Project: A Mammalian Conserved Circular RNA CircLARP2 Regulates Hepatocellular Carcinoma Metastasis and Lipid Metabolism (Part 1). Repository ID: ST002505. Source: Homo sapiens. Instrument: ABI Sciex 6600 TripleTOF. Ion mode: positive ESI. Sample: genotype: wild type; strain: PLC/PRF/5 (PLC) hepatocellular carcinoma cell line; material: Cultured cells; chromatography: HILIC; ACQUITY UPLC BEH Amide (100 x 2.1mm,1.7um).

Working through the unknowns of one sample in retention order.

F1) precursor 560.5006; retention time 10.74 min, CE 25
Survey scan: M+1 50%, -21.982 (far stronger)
Mz:81.0702; I:11; ion:C6H9+ | Mz:83.0859; I:6; ion:C6H11+ | Mz:93.0702; I:6; ion:C7H9+ | Mz:95.0858; I:13; ion:C7H11+ | Mz:97.0651; I:7; ion:C6H9O+ | Mz:109.1014; I:6; ion:C8H13+ | Mz:121.1016; I:7; ion:C9H13+ | Mz:279.2674; I:11 | Mz:280.2710; I:10 | Mz:560.4996; I:1000; ion:C34H67NNaO3+ (precursor)
Best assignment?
A weak lead: Cer 34:1;O2, C34H67NO3, [M+Na]+. This ion alone may not settle the call.

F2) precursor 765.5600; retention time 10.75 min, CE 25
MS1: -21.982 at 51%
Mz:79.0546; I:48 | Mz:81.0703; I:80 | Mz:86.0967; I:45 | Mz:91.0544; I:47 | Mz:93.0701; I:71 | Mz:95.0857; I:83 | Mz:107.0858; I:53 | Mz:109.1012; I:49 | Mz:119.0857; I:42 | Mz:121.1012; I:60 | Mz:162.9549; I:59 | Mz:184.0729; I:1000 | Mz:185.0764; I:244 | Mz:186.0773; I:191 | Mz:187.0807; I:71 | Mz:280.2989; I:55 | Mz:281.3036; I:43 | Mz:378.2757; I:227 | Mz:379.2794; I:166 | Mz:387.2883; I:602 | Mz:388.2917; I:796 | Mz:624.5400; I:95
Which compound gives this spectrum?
Best ion formula, uncertain: C44H79NO7P+. The selected precursor is its M+1 isotope peak.

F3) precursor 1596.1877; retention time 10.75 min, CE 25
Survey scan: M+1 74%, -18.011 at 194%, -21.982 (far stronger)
Mz:86.0968; I:58; ion:C5H12N+ | Mz:146.9814; I:42 | Mz:184.0728; I:1000; ion:C5H15NO4P+ | Mz:198.0885; I:29 | Mz:625.5151; I:24 | Mz:626.5189; I:32 | Mz:750.5110; I:27 | Mz:760.5837; I:30 | Mz:786.5986; I:73 | Mz:808.5811; I:36 | Mz:809.5851; I:65 | Mz:810.5953; I:102 | Mz:836.6148; I:32 | Mz:1596.1927; I:42; ion:C90H169N2O16P2+ (precursor)
Best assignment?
Best ion formula, uncertain: C90H169N2O16P2+.

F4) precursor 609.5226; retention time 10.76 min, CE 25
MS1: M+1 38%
Mz:79.0546; I:340; ion:C6H7+ | Mz:81.0703; I:662; ion:C6H9+ | Mz:83.0859; I:341; ion:C6H11+ | Mz:91.0543; I:254; ion:C7H7+ | Mz:93.0701; I:479; ion:C7H9+ | Mz:95.0858; I:700; ion:C7H11+ | Mz:97.0650; I:471; ion:C6H9O+ | Mz:97.1014; I:313; ion:C7H13+ | Mz:105.0700; I:183; ion:C8H9+ | Mz:107.0856; I:343; ion:C8H11+ | Mz:109.1013; I:377; ion:C8H13+ | Mz:119.0855; I:197; ion:C9H11+ | Mz:121.1012; I:490; ion:C9H13+ | Mz:123.1168; I:155; ion:C9H15+ | Mz:131.0854; I:194; ion:C10H11+ | Mz:133.1009; I:157; ion:C10H13+ | Mz:135.1166; I:365; ion:C10H15+ | Mz:149.1323; I:144; ion:C11H17+ | Mz:279.2677; I:1000; ion:C19H35O+ | Mz:307.2989; I:638; ion:C21H39O+ | Mz:355.0693; I:317 | Mz:609.5212; I:393; ion:C41H69O3+ (precursor)
Which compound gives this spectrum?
Best ion formula, uncertain: C41H69O3+.

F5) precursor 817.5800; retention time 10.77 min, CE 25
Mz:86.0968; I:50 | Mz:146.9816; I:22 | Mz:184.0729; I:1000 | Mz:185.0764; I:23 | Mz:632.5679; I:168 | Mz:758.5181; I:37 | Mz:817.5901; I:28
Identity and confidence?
A weak lead: PS 38:2, C44H82NO10P, [M+H]+. The selected precursor is its M+1 isotope peak.

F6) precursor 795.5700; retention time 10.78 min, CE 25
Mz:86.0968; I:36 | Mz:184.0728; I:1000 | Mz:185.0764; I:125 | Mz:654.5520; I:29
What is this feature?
Best ion formula, uncertain: C45H81NO8P+. The spectrum may be mixed.

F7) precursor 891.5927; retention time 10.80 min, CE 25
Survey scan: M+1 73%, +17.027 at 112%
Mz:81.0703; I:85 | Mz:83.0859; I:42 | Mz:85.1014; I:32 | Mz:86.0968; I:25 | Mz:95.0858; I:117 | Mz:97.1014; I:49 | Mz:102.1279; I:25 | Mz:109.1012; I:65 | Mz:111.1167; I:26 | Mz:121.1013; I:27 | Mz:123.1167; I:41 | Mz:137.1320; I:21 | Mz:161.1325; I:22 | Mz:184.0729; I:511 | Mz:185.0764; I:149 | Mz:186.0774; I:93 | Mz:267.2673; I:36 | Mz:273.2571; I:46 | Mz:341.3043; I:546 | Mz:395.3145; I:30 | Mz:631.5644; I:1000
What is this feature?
Fragments with one fitting formula: 109.1012 C8H13+, 95.0858 C7H11+, 81.0703 C6H9+.

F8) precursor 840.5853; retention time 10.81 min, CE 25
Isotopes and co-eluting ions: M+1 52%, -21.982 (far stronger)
Mz:81.0704; I:27 | Mz:86.0968; I:203; ion:C5H12N+ | Mz:95.0860; I:33 | Mz:109.1012; I:22 | Mz:146.9814; I:464; ion:C2H5NaO4P+ | Mz:184.0729; I:190 | Mz:185.0765; I:50 | Mz:186.0772; I:26 | Mz:307.2987; I:101 | Mz:635.5389; I:34 | Mz:655.5647; I:61 | Mz:657.5203; I:436 | Mz:781.5122; I:1000 | Mz:840.5859; I:402; ion:C48H84NNaO7P+ (precursor)
Identity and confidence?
Best ion formula, uncertain: C48H84NNaO7P+.
